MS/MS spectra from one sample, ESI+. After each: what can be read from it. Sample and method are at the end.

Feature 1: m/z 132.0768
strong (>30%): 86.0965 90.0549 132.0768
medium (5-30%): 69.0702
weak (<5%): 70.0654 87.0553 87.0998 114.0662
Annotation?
Likely Creatine, CN(CC(=O)O)C(=N)N (C4H9N3O2, [M+H]+). RT 0.3 min.

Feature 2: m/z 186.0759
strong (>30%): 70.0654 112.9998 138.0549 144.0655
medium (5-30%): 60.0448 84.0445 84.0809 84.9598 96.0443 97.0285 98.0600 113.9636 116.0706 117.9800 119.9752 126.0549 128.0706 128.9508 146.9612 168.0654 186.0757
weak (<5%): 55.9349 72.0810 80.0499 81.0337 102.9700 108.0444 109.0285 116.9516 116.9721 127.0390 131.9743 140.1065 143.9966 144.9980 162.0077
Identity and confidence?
The ion is C8H12NO4+. May be an in-source fragment. Confidence 1.00. RT 0.3 min.
Peak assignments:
  60.0448 = C2H6NO+
  70.0654 = C4H8N+
  84.0445 = C4H6NO+
  84.0809 = C5H10N+
  96.0443 = C5H6NO+ loss of C3H6O3
  97.0285 = C5H5O2+ loss of C3H7NO2
  98.0600 = C5H8NO+ loss of C3H4O3
  109.0285 = C6H5O2+ loss of C2H7NO2
  116.0706 = C5H10NO2+ loss of C3H2O2
  126.0549 = C6H8NO2+ loss of C2H4O2
  127.0390 = C6H7O3+ loss of C2H5NO
  128.0706 = C6H10NO2+ loss of C2H2O2
  138.0549 = C7H8NO2+ loss of CH4O2
  144.0655 = C6H10NO3+ loss of C2H2O
  168.0654 = C8H10NO3+ loss of H2O
  186.0757 = precursor

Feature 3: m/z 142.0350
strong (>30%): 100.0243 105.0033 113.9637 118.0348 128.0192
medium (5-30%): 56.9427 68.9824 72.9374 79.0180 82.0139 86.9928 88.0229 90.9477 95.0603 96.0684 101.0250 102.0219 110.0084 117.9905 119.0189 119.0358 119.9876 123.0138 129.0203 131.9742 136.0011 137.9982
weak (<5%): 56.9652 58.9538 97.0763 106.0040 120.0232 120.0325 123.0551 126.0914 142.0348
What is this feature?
Probably not a sample metabolite as such: magnesium adduct ion, MgC4H8NO3+. Confidence 0.70. RT 0.3 min.

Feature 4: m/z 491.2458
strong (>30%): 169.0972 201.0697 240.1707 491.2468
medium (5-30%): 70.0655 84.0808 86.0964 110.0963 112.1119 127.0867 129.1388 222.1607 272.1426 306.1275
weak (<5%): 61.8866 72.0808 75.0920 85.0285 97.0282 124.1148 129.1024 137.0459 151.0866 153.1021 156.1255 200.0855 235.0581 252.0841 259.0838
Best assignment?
Low-mass fragments fit 151.0866 C8H11N2O+, 129.1388 C7H17N2+, 127.0867 C6H11N2O+, 112.1119 C7H14N+, 110.0963 C7H12N+, 86.0964 C5H12N+, 85.0285 C4H5O2+, 84.0808 C5H10N+, 70.0655 C4H8N+. Often a marker: 86.0964 (leucine or isoleucine immonium), 84.0808 (lysine or pipecolate immonium); isomers are possible. No confident formula. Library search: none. RT 0.4 min.

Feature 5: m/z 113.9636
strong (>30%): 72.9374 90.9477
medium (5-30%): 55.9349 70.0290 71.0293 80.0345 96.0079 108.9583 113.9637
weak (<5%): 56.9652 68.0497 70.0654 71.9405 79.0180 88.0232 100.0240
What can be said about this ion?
Probably not a sample metabolite as such: iron adduct ion, FeC2H4NO+. Confidence 0.97. RT 0.4 min.

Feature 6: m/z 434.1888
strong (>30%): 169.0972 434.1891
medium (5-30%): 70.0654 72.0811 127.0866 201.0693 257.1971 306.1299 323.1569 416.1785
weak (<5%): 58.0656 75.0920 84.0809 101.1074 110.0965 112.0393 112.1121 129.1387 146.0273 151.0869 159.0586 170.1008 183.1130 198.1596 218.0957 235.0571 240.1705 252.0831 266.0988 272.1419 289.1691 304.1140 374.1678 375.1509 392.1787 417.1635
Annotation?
C17H32N5O4S2+; most likely C17H31N5O4S2 as [M+H]+. No structure assigned. Likely class: Carboxylic acids and derivatives. Confidence 0.87. RT 0.4 min.
Peak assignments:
  58.0656 = C3H8N+
  70.0654 = C4H8N+
  72.0811 = C4H10N+
  75.0920 = C3H11N2+
  84.0809 = C5H10N+
  101.1074 = C5H13N2+
  110.0965 = C7H12N+
  112.0393 = C5H6NO2+
  112.1121 = C7H14N+
  127.0866 = C6H11N2O+
  129.1387 = C7H17N2+
  146.0273 = C5H8NO2S+
  151.0869 = C8H11N2O+
  159.0586 = C6H11N2OS+
  169.0972 = C8H13N2O2+
  183.1130 = C9H15N2O2+
  198.1596 = C10H20N3O+
  240.1705 = C12H22N3O2+
  257.1971 = C12H25N4O2+
  266.0988 = C9H20N3O2S2+
  272.1419 = C12H22N3O2S+
  289.1691 = C12H25N4O2S+
  304.1140 = C12H22N3O2S2+
  306.1299 = C12H24N3O2S2+
  323.1569 = C12H27N4O2S2+
  374.1678 = C15H28N5O2S2+ loss of C2H4O2
  375.1509 = C15H27N4O3S2+ loss of C2H5NO
  392.1787 = C15H30N5O3S2+ loss of C2H2O
  416.1785 = C17H30N5O3S2+ loss of H2O
  417.1635 = C17H29N4O4S2+ loss of NH3
  434.1891 = precursor

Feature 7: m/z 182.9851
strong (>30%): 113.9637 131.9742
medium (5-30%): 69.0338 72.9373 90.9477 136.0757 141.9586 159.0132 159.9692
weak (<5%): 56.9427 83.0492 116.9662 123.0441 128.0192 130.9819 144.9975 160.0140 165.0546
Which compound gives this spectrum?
Likely inorganic or metal-containing ion. Confidence 0.80. RT 0.3 min.

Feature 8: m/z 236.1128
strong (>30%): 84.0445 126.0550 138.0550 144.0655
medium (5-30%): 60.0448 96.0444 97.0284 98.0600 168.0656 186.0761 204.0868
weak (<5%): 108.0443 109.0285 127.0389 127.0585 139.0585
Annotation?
Likely Methyl 2-acetamido-2-deoxy-glucopyranoside, COC1OC(CO)C(O)C(O)C1NC(C)=O or a close isomer (C9H17NO6, [M+H]+). Likely class: Organooxygen compounds. Confidence 0.84. RT 0.3 min.
Peak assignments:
  60.0448 = C2H6NO+
  84.0445 = C4H6NO+
  96.0444 = C5H6NO+
  97.0284 = C5H5O2+
  98.0600 = C5H8NO+
  126.0550 = C6H8NO2+
  127.0389 = C6H7O3+
  138.0550 = C7H8NO2+ loss of C2H10O4
  144.0655 = C6H10NO3+ loss of C3H8O3
  168.0656 = C8H10NO3+ loss of CH8O3
  186.0761 = C8H12NO4+ loss of CH6O2
  204.0868 = C8H14NO5+ loss of CH4O
Candidates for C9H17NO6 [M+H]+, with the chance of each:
  30% Methyl 2-acetamido-2-deoxy-glucopyranoside, COC1OC(CO)C(O)C(O)C1NC(C)=O
  4% COC1OC(CO)C(O)C(NC(C)=O)C1O
  3% COC1OC(C(O)CO)C(O)C1NC(C)=O
  63% other

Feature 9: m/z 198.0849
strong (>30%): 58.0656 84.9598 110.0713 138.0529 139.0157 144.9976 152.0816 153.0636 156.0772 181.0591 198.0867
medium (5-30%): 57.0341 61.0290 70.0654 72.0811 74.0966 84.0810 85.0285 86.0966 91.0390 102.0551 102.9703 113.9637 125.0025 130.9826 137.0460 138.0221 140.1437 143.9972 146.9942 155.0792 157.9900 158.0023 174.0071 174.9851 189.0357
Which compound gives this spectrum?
Precursor loses NH3 to 181.0591, HNCO to 155.0792, CH3NO to 153.0636. Low-mass fragments fit 102.0551 C4H8NO2+, 91.0390 C3H7O3+, 85.0285 C4H5O2+, 74.0966 C4H12N+, 72.0811 C4H10N+, 70.0654 C4H8N+, 61.0290 C2H5O2+, 58.0656 C3H8N+, 57.0341 C3H5O+. Often a marker: 70.0654 (proline immonium); isomers are possible. No confident formula. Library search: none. RT 0.3 min.

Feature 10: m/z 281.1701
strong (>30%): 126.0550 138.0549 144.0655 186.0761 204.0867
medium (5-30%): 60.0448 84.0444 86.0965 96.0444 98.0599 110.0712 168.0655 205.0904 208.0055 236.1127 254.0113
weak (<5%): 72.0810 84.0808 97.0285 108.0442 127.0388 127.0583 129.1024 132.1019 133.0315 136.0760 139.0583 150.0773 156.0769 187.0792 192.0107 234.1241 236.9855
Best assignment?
Tentative composition C11H25N2O6+. Confidence 0.59. RT 0.4 min.
Peak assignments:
  60.0448 = C2H6NO+
  84.0444 = C4H6NO+
  86.0965 = C5H12N+
  96.0444 = C5H6NO+
  97.0285 = C5H5O2+
  98.0599 = C5H8NO+
  126.0550 = C6H8NO2+
  138.0549 = C7H8NO2+
  144.0655 = C6H10NO3+
  168.0655 = C8H10NO3+
  186.0761 = C8H12NO4+ loss of C3H13NO2
  204.0867 = C8H14NO5+ loss of C3H11NO
  236.1127 = C9H18NO6+ loss of C2H7N
Candidates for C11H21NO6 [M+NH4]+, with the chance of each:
  23% CC(=O)NC1C(OC(C)C)OC(CO)C(O)C1O
  9% CCCOC1OC(CO)C(O)C(O)C1NC(C)=O
  68% other

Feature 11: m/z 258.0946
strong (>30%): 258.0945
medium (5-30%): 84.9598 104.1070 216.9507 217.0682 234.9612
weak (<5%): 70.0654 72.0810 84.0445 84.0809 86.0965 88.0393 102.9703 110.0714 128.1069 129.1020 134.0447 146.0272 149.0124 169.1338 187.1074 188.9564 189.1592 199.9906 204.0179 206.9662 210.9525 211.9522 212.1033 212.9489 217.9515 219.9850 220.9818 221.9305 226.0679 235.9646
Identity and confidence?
Low-mass fragments fit 104.1070 C5H14NO+, 86.0965 C5H12N+, 84.0809 C5H10N+, 84.0445 C4H6NO+, 72.0810 C4H10N+, 70.0654 C4H8N+. Often a marker: 104.1070 (choline), 84.0809 (lysine or pipecolate immonium), 70.0654 (proline immonium); isomers are possible. No confident formula. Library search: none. RT 0.3 min.

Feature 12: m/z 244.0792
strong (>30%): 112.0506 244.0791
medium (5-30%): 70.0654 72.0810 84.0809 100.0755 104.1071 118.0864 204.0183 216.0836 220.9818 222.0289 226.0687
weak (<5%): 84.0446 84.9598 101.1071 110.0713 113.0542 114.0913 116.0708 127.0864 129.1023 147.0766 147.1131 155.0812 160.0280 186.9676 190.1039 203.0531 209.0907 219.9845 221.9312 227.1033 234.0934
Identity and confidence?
C8H15NNaO6+; most likely C8H15NO6 as [M+Na]+. No structure assigned. RT 0.3 min.

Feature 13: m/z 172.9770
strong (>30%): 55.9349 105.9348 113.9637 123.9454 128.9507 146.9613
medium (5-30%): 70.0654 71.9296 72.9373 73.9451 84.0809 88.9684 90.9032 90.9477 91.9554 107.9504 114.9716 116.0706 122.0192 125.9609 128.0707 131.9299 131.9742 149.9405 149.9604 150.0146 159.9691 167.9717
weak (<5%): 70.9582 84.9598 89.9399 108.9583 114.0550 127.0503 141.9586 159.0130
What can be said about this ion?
Likely inorganic or metal-containing ion. Confidence 0.80. RT 0.3 min.

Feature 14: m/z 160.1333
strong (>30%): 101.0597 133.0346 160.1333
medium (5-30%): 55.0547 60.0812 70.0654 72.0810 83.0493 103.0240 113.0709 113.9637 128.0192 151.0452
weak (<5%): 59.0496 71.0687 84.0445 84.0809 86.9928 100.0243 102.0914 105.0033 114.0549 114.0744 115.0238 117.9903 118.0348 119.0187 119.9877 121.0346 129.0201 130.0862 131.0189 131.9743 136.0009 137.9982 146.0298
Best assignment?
The ion is C8H18NO2+. This scan alone may not settle the call. Confidence 0.97. RT 0.3 min.
Peak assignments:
  55.0547 = C4H7+
  60.0812 = C3H10N+
  70.0654 = C4H8N+ loss of C4H10O2
  72.0810 = C4H10N+ loss of C4H8O2
  83.0493 = C5H7O+ loss of C3H11NO
  84.0809 = C5H10N+ loss of C3H8O2
  101.0597 = C5H9O2+ loss of C3H9N
  130.0862 = C6H12NO2+ loss of C2H6
  160.1333 = precursor

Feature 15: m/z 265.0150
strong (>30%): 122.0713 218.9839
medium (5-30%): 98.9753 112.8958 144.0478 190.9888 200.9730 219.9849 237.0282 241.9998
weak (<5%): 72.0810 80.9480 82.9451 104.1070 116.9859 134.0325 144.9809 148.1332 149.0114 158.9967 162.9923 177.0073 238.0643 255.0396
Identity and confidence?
Likely inorganic or metal-containing ion. This scan alone may not settle the call. Confidence 0.78. RT 0.3 min.

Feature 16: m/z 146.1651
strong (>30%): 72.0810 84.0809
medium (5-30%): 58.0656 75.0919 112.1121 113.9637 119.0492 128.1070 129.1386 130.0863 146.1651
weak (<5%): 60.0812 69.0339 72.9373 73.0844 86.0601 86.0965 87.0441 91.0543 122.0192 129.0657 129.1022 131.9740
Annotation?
Likely spermidine, NCCCCNCCCN (C7H19N3, [M+H]+). Likely class: Organonitrogen compounds. Confidence 0.89. RT 0.4 min.
Peak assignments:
  58.0656 = C3H8N+ loss of C4H12N2
  72.0810 = C4H10N+ loss of C3H10N2
  75.0919 = C3H11N2+ loss of C4H9N
  129.1386 = C7H17N2+ loss of NH3
  146.1651 = precursor
Candidates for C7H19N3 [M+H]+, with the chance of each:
  89% spermidine, NCCCCNCCCN
  11% other

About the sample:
Species: Mus musculus
Instrument: Q Exactive
Preparation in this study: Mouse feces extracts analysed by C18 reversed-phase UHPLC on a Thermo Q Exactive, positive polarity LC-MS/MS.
Sample: medium: high-fat diet; material: feces; genotype: Fpr1 knockout
Study: SEED - Fpr1
Repository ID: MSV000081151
